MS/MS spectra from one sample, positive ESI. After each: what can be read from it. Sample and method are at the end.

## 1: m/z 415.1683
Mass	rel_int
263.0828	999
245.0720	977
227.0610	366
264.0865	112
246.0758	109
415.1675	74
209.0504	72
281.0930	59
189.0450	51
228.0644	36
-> Formula candidates: C22H27N2O4S+ 0.50. RT = 212 s

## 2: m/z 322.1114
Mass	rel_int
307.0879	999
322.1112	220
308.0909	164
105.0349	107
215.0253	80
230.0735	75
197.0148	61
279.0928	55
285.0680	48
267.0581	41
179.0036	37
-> Formula candidates: C16H20NO4S+ 0.49. RT = 220 s

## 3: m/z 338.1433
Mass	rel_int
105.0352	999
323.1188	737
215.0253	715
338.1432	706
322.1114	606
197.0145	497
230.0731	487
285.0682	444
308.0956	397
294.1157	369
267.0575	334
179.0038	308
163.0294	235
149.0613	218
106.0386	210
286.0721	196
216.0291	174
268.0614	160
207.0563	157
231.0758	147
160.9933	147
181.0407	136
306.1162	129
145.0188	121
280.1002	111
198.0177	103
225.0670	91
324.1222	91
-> Neutral losses: CH4O to 306.1162. Formula candidates: C17H24NO4S+ 0.23. RT = 223 s

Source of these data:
Organism or sample type: Homo sapiens
Acquired on: impact
Material: Stool
Method: C18 RP-UHPLC, positive mode, Bruker Maxis Impact
Project: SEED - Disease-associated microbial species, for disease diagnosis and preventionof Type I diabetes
